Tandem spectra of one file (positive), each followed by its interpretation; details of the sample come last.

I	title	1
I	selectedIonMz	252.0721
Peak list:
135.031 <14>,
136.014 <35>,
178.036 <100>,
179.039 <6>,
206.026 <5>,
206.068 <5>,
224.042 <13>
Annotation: Mass differences fit C2H4 to 224.042. Retention 1.1 min.

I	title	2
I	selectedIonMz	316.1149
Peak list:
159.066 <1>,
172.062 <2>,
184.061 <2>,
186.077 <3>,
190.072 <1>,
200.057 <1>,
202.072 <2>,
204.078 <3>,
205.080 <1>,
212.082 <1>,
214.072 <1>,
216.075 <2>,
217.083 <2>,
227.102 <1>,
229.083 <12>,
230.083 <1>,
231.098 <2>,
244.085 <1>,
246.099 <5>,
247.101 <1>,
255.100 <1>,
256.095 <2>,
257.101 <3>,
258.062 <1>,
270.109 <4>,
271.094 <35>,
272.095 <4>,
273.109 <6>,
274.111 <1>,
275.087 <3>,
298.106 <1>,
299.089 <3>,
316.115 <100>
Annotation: Mass differences fit HNCO to 273.109, CH3NO to 271.094, CH2O2 to 270.109. Ranked ion formulas (unconfirmed): C12H18N3O7+ (76% of fragment height); C13H22N3O2S2+ (74% of fragment height). If right, neutral C12H17N3O7, [M+H]+. If C12H18N3O7+: assigned ions: 299.089 C12H15N2O7+, 275.087 C10H15N2O7+, 273.109 C11H17N2O6+, 271.094 C11H15N2O6+, 270.109 C11H16N3O5+, 231.098 C9H15N2O5+, 229.083 C9H13N2O5+, 217.083 C8H13N2O5+, 204.078 C10H10N3O2+, 186.077 C8H12NO4+, 184.061 C8H10NO4+. Retention 0.4 min.

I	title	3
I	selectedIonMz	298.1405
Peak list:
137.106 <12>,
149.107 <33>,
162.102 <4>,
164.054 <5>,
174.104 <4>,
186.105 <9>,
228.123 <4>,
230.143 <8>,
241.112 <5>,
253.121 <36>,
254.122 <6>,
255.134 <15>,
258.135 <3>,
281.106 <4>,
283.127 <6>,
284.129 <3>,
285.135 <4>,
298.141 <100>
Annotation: Mass differences fit HNCO to 255.134. Small ions: 149.107 C9H13N2+. Retention 1.6 min.

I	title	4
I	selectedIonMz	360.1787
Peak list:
164.055 <9> "C5H10NO5+",
197.131 <8>,
209.127 <21>,
219.097 <5>,
259.118 <5> "C13H18NNaO3+•",
273.133 <8> "C14H20NNaO3+•",
301.124 <5>,
315.157 <8> "C17H24NaO4+ (CH3NO lost)",
343.151 <11> "C18H24NaO5+ (NH3 lost)",
344.153 <5>,
358.163 <9>,
360.178 <100> "precursor"
Annotation: Tentative composition C18H27NNaO5+. Estimated probability 0.50. Retention 2.7 min.

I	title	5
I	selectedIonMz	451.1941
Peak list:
115.051 <27> "C4H7N2O2+",
116.052 <7>,
120.080 <66> "C8H10N+",
127.051 <31> "C5H7N2O2+",
132.079 <8>,
144.075 <7>,
154.063 <8>,
156.081 <6> "C11H10N+",
166.085 <100> "C7H10N4O+•",
167.087 <8>,
172.072 <47> "C6H10N3O3+",
177.102 <27> "C10H13N2O+",
184.068 <27>,
190.084 <6>,
200.068 <8>,
201.097 <13>,
223.107 <63> "C11H15N2O3+",
224.110 <12>,
229.095 <17> "C10H15NO5+•",
240.109 <9> "C9H14N5O3+",
241.095 <17>,
242.102 <5> "C11H16NO5+",
280.133 <11>,
286.116 <19> "C10H16N5O5+",
319.140 <7> "C15H19N4O4+",
333.154 <7>,
376.160 <6> "C17H22N5O5+ (C2H5NO2 lost)",
451.189 <9> "precursor"
Annotation: Tentative composition C19H27N6O7+. Estimated probability 0.59. Retention 1.1 min.
Chance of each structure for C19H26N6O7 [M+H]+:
  NC(Cc1ccccc1)C(=O)NCC(=O)NCC(=O)NCC(=O)NCC(=O)NCC(=O)O, p=0.34
  not listed, p=0.66

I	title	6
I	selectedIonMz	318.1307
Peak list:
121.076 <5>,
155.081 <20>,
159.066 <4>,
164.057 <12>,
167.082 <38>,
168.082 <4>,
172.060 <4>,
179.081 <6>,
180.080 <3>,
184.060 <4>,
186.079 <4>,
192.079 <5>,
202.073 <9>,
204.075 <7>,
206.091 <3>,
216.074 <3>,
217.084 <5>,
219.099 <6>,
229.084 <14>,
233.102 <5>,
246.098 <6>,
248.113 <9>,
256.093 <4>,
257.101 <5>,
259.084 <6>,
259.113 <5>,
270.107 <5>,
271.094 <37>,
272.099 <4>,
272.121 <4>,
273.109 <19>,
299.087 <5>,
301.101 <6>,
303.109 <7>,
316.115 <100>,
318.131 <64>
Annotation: Mass differences fit CH3NO to 273.109. Small ions: 167.082 C8H11N2O2+. Ranked ion formulas (unconfirmed): C13H24N3O2S2+ (82% of fragment height); C12H20N3O7+ (73% of fragment height). Retention 0.5 min.

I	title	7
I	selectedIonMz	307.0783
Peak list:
120.077 <4>,
132.079 <5>,
149.043 <3>,
163.050 <41>,
164.054 <5>,
173.050 <4>,
174.042 <5>,
177.053 <9>,
178.072 <6>,
188.057 <13>,
190.057 <6>,
191.067 <36> "C12H9F2+",
192.072 <8>,
193.078 <4>,
195.039 <4>,
204.075 <13> "C13H10F2+•",
205.083 <9> "C13H11F2+",
215.068 <74>,
216.052 <9>,
217.065 <3>,
218.058 <4>,
219.060 <8> "C16H8F+ (H5FO4 lost)",
220.070 <8>,
221.075 <3>,
233.077 <100> "C14H11F2O+ (C2H2O3 lost)",
234.077 <11>,
237.071 <7> "C16H10FO+ (H3FO3 lost)",
243.061 <22> "C15H9F2O+ (CH2O2 + H2O lost)",
244.062 <3>,
245.080 <3>,
246.111 <4>,
261.073 <94> "C15H11F2O2+ (CH2O2 lost)",
262.074 <16>,
289.068 <14> "C16H11F2O3+ (H2O lost)",
305.149 <3>,
307.079 <58> "precursor"
Annotation: Tentative composition C16H13F2O4+. Estimated probability 0.54. Retention 0.6 min.

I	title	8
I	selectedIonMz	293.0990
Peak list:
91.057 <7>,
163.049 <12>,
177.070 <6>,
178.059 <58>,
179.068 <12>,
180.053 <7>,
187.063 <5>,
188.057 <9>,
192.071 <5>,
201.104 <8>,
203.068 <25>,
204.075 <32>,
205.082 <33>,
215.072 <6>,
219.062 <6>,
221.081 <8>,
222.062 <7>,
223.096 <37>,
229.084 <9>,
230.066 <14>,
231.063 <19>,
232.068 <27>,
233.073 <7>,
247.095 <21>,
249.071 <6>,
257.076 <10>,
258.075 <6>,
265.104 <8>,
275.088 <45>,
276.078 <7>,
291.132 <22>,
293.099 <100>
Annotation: Mass differences fit H2O to 275.088, CO to 265.104, CH2O2 + H2O to 229.084. Ranked ion formulas (unconfirmed): C13H18NaO6+ (67% of fragment height). Retention 0.8 min.

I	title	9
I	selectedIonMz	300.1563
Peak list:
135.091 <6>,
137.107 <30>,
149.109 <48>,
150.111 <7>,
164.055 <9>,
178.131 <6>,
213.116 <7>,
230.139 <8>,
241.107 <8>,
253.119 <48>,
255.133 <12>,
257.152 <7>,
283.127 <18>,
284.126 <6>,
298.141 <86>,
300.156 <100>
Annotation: Small ions: 137.107 C8H13N2+, 135.091 C8H11N2+. Retention 1.6 min.

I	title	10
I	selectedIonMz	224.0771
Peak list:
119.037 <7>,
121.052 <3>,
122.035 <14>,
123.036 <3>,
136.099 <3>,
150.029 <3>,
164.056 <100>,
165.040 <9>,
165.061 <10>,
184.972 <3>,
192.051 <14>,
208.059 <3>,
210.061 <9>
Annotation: Mass differences fit CH4O to 192.051, C2H4O2 to 164.056. Small ions: 122.035 C5H4N3O+. Retention 0.8 min.

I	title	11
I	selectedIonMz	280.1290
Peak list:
87.056 <5> "C3H7N2O+",
120.081 <100> "C8H10N+",
121.087 <9>,
166.087 <28> "C9H12NO2+",
167.089 <5>,
177.103 <12> "C10H13N2O+",
205.031 <5>,
223.109 <5>
Annotation: Likely Gly-Gly-Phe, NCC(=O)NCC(=O)NC(Cc1ccccc1)C(=O)O or a close isomer (C13H17N3O4, [M+H]+). Estimated probability 0.73. Retention 1.1 min.
Chance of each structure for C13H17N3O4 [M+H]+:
  Gly-Gly-Phe, NCC(=O)NCC(=O)NC(Cc1ccccc1)C(=O)O, p=0.73
  not listed, p=0.27

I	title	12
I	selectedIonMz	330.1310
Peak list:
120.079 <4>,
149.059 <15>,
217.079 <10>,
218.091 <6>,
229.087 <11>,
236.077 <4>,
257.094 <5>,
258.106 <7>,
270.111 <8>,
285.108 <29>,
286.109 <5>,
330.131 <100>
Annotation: Mass differences fit CH3NO to 285.108, C2H4O2 to 270.111. Ranked ion formulas (unconfirmed): C14H24N3O2S2+ (80% of fragment height). Retention 0.7 min.

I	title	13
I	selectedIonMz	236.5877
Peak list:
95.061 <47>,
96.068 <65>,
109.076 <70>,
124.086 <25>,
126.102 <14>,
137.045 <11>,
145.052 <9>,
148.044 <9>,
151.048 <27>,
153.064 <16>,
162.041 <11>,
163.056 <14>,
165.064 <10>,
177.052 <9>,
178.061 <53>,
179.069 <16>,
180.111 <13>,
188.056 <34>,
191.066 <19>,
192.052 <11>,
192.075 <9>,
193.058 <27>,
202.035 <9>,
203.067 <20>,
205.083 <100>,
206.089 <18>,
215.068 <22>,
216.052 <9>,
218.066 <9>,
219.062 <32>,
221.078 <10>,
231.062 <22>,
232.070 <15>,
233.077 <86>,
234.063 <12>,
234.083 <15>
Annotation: Unassigned. Retention 0.6 min.

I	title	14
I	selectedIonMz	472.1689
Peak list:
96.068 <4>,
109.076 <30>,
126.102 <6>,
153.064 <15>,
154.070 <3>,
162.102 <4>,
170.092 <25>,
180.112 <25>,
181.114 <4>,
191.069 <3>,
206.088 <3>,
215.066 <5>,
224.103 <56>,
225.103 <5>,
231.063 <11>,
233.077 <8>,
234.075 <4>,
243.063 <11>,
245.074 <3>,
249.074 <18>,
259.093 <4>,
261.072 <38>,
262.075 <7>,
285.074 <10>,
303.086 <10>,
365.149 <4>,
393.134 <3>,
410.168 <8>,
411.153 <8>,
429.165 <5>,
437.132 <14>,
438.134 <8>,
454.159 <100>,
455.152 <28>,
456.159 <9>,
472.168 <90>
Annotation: Mass differences fit H2O to 454.159, H2O + NH3 to 437.132. Small ions: 170.092 C7H12N3O2+, 126.102 C6H12N3+, 109.076 C6H9N2+. Ranked ion formulas (unconfirmed): C18H26N5O10+ (81% of fragment height). Retention 0.6 min.

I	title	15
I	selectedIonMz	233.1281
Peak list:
91.055 <3>,
95.059 <3>,
107.062 <2>,
108.069 <12>,
109.076 <4>,
120.044 <2>,
137.070 <4>,
148.037 <3>,
164.056 <2>,
165.065 <16>,
171.092 <7> "C11H11N2+ (C2H6O2 lost)",
172.100 <15> "C11H12N2+•",
185.107 <23> "C12H13N2+ (CH4O2 lost)",
186.115 <100> "C12H14N2+•",
187.122 <34>,
188.129 <3>,
215.118 <80> "C13H15N2O+ (H2O lost)",
216.121 <5>
Annotation: Tentative composition C13H17N2O2+. Estimated probability 0.71. Retention 0.9 min.
Chance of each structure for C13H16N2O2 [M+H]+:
  Pirmagrel, O=C(O)CCCCCc1cccc2cncn12, p=0.34
  not listed, p=0.66

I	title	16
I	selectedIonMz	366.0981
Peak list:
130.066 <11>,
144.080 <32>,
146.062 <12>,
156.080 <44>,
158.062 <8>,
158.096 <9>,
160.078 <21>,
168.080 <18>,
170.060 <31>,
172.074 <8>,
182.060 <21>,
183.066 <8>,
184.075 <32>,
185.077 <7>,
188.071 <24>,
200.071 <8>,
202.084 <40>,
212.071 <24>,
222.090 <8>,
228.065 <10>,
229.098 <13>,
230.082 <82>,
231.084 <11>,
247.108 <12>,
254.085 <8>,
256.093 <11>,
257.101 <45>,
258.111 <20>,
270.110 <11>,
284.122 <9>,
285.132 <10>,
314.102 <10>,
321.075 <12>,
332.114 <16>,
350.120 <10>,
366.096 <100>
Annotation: Mass differences fit CH3NO to 321.075. Small ions: 158.096 C11H12N+, 144.080 C10H10N+, 130.066 C9H8N+. Retention 0.5 min.

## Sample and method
Source given for the study: food metagenome
Mass spectrometer: maXis
Method: dilution 5x
Material: xs trout 15
Title: GFOP - subsets - Qemistree
